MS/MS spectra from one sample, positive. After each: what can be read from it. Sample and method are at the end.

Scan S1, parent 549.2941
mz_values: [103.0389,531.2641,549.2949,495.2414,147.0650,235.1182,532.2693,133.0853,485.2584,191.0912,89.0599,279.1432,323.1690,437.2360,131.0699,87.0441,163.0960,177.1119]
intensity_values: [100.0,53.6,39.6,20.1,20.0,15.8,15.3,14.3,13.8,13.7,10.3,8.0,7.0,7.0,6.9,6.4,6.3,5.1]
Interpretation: Low-mass fragments fit 103.0389 C4H7O3+, 89.0599 C4H9O2+, 87.0441 C4H7O2+. RT 2.8 min.

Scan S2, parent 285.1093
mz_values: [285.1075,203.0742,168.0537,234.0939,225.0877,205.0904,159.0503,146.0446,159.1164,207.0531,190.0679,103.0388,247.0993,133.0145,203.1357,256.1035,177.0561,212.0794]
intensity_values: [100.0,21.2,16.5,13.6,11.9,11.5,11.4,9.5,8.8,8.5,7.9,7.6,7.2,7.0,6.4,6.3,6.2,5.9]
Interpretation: Neutral losses: C2H4O2 to 225.0877. Low-mass fragments fit 159.1164 C12H15+, 103.0388 C4H7O3+. RT 2.8 min.

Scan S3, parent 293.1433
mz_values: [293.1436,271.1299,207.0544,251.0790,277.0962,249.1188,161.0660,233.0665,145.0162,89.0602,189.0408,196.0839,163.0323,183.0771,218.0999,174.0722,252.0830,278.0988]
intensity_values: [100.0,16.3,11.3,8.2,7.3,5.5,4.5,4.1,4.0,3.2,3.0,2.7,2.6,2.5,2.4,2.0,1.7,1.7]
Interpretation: Probably not a sample metabolite as such: calcium adduct ion, CaC15H25O3+. RT 2.9 min.

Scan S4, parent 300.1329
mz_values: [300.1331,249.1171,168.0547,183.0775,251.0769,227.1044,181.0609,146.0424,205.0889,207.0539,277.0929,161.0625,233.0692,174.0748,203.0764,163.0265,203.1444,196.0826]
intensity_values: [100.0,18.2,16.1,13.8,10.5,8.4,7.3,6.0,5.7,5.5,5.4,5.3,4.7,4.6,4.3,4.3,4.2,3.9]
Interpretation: Tentative composition C16H18N3O3+. A better scan would help confirm this. RT 2.9 min.

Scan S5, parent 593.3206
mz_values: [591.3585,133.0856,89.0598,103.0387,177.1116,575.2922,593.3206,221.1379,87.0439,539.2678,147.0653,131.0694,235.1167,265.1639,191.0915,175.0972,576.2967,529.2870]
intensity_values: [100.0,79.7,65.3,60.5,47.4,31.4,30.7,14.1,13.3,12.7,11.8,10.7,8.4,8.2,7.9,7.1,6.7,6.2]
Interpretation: Low-mass fragments fit 103.0387 C4H7O3+, 89.0598 C4H9O2+, 87.0439 C4H7O2+. RT 2.9 min.

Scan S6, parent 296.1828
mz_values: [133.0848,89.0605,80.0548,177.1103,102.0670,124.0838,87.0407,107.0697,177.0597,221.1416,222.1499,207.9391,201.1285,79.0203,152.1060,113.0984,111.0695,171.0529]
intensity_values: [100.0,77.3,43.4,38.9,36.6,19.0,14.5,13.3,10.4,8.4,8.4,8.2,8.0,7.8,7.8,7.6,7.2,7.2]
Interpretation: Low-mass fragments fit 107.0697 C4H11O3+. RT 3.0 min.

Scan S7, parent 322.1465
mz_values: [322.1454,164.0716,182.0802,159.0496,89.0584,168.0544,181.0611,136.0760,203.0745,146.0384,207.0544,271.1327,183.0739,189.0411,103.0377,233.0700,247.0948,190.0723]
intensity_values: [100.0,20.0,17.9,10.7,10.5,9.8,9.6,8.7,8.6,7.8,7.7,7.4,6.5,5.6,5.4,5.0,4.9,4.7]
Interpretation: Low-mass fragments fit 136.0760 C8H10NO+. RT 3.0 min.

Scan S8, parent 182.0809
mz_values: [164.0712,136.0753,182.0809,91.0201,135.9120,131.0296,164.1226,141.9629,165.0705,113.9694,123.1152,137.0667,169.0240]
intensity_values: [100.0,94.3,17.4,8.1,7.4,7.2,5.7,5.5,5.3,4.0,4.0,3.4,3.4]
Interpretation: C9H12NO3+; most likely C9H11NO3 as [M+H]+. No structure assigned. A better scan would help confirm this. RT 3.0 min.
Annotated peaks: 136.0753 C8H10NO+ (loss of CH2O2); 164.0712 C9H10NO2+ (loss of H2O); 182.0809 C9H12NO3+ precursor

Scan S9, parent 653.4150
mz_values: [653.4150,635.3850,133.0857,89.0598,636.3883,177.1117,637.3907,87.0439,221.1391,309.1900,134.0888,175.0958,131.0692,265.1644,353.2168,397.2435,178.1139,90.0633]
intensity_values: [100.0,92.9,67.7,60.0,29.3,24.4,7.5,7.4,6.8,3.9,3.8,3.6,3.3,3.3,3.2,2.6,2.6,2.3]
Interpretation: Low-mass fragments fit 89.0598 C4H9O2+, 87.0439 C4H7O2+. RT 3.0 min.

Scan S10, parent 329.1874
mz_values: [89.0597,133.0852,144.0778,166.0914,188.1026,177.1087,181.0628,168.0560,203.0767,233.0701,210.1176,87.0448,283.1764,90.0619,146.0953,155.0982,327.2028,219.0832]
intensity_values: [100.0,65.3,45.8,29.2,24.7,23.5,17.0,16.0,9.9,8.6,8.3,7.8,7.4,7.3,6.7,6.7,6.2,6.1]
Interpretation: Tentative composition C19H25N2O3+. A better scan would help confirm this. RT 3.0 min.
Annotated peaks: 87.0448 C4H7O2+; 146.0953 C10H12N+; 168.0560 C12H8O+•

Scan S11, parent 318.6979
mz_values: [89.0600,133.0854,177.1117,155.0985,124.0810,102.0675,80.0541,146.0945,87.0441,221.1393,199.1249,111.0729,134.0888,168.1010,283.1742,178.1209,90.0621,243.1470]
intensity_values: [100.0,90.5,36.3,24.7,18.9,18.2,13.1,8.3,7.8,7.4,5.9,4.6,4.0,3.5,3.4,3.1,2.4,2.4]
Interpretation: Low-mass fragments fit 89.0600 C4H9O2+, 87.0441 C4H7O2+. RT 3.0 min.

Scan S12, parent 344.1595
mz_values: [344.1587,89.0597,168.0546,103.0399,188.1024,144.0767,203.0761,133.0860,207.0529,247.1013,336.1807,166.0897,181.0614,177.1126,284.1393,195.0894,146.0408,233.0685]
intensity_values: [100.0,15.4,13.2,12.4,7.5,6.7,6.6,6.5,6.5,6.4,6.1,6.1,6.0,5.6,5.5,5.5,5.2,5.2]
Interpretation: Neutral losses: C2H4O2 to 284.1393. Low-mass fragments fit 144.0767 C5H10N3O2+, 133.0860 C6H13O3+, 89.0597 C4H9O2+. RT 3.0 min.

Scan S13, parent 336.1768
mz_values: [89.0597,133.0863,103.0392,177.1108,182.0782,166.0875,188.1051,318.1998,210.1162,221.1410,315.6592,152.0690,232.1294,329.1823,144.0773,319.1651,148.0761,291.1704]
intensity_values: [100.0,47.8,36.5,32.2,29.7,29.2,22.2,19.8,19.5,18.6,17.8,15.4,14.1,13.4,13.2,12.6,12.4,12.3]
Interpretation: Low-mass fragments fit 133.0863 C6H13O3+, 103.0392 C4H7O3+, 89.0597 C4H9O2+. RT 3.0 min.

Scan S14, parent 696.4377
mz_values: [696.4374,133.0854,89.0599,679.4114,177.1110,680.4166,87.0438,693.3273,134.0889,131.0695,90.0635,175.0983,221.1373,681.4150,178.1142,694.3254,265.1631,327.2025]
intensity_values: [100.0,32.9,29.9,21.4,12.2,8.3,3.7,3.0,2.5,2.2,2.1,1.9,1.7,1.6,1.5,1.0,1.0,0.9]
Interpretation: [M+NH4]+ of C30H62O16, probably HO-PEG15-OH, OCCOCCOCCOCCOCCOCCOCCOCCOCCOCCOCCOCCOCCOCCOCCO. RT 3.0 min.
Annotated peaks: 87.0438 C4H7O2+; 89.0599 C4H9O2+ from *CCOCCO; 131.0695 C6H11O3+; 133.0854 C6H13O3+ from *CCOCCOCCO; 177.1110 C8H17O4+ from *CCOCCOCCOCCO; 221.1373 C10H21O5+ from *CCOCCOCCOCCOCCO; 679.4114 C30H63O16+ (loss of NH3); 696.4374 C30H66NO16+ precursor
Possible structures for C30H62O16 [M+NH4]+ (probability): HO-PEG15-OH, OCCOCCOCCOCCOCCOCCOCCOCCOCCOCCOCCOCCOCCOCCOCCO 76%; none of these 24%

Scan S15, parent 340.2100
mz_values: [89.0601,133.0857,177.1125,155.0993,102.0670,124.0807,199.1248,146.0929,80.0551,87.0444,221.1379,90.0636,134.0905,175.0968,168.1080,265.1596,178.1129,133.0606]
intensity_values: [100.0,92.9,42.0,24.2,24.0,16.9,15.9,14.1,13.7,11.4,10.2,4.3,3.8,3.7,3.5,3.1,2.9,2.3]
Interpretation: Low-mass fragments fit 89.0601 C4H9O2+, 87.0444 C4H7O2+. Candidate ion formulas, none certain: C18H30NO5+ 0.17. RT 3.1 min.

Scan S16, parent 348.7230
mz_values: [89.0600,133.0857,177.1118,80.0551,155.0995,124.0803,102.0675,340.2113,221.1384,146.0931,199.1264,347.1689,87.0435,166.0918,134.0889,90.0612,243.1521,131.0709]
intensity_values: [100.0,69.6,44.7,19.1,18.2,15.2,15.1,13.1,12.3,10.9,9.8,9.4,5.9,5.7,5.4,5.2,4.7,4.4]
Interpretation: Low-mass fragments fit 133.0857 C6H13O3+, 89.0600 C4H9O2+, 87.0435 C4H7O2+. RT 3.1 min.

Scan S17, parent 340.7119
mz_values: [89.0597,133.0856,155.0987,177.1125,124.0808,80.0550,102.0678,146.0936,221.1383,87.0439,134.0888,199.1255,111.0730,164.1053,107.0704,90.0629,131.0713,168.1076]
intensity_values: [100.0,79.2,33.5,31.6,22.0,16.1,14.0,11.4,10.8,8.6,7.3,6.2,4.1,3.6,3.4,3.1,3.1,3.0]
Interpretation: Low-mass fragments fit 89.0597 C4H9O2+, 87.0439 C4H7O2+. RT 3.1 min.

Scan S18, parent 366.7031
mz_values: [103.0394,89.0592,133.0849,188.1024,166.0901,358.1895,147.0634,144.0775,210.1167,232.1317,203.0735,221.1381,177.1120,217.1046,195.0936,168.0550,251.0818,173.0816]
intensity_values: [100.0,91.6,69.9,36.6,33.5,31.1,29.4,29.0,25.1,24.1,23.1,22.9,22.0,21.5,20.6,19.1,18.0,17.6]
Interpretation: Low-mass fragments fit 103.0394 C4H7O3+, 89.0592 C4H9O2+. RT 3.1 min.

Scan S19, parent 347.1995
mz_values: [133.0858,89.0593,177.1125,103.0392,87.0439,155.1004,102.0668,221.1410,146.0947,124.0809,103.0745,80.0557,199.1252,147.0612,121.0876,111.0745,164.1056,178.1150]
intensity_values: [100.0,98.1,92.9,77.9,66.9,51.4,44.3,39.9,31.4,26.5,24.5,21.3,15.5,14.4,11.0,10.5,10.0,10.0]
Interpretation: Probably not a sample metabolite as such: magnesium adduct ion, MgC18H31N2OS+. RT 3.1 min.

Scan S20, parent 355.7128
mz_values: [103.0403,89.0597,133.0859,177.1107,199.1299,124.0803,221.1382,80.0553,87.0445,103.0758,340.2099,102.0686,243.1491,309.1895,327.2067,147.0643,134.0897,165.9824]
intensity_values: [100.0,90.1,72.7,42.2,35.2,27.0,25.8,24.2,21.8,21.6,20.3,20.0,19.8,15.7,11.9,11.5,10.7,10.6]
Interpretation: Low-mass fragments fit 133.0859 C6H13O3+, 103.0758 C5H11O2+, 89.0597 C4H9O2+, 87.0445 C4H7O2+. RT 3.1 min.

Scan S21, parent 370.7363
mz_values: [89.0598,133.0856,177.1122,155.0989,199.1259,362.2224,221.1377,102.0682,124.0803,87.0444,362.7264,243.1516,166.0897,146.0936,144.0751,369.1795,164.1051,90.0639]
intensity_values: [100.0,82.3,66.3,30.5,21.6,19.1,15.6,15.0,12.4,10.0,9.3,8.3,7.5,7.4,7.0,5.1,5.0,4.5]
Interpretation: Low-mass fragments fit 89.0598 C4H9O2+, 87.0444 C4H7O2+. RT 3.1 min.

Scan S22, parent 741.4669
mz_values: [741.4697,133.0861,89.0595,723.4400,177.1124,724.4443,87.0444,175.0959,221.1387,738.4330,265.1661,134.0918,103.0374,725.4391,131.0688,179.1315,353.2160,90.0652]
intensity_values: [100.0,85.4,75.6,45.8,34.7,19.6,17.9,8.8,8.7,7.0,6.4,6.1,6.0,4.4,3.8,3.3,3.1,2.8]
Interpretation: Low-mass fragments fit 133.0861 C6H13O3+, 89.0595 C4H9O2+, 87.0444 C4H7O2+. RT 3.2 min.

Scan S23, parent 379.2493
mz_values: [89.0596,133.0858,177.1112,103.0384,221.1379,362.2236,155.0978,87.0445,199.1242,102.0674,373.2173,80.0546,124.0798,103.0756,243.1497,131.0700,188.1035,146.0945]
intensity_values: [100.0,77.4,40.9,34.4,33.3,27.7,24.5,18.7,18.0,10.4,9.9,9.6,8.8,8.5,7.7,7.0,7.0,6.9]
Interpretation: Tentative composition C22H35O5+. A better scan would help confirm this. RT 3.2 min.
Annotated peaks: 87.0445 C4H7O2+; 103.0384 C4H7O3+; 103.0756 C5H11O2+; 131.0700 C6H11O3+

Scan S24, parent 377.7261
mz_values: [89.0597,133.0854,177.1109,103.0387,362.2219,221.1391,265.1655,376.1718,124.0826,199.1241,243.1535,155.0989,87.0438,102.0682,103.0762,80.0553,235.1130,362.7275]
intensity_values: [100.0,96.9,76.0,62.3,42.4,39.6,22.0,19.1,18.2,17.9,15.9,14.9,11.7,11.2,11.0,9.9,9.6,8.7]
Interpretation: Low-mass fragments fit 103.0387 C4H7O3+, 89.0597 C4H9O2+, 87.0438 C4H7O2+. RT 3.2 min.

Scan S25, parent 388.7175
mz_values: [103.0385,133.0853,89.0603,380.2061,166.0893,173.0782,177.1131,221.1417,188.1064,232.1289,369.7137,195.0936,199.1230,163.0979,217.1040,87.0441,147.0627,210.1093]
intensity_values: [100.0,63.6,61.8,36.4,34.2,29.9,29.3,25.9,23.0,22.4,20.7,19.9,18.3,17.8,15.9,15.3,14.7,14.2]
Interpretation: Low-mass fragments fit 103.0385 C4H7O3+, 89.0603 C4H9O2+, 87.0441 C4H7O2+. RT 3.2 min.

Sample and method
Source: Homo sapiens
MS platform: maXis
Study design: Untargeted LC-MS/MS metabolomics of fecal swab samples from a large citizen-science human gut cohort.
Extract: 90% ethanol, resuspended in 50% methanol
Clinical group: healthy
Material: feces
Title: AmericanGut3K dataset
MassIVE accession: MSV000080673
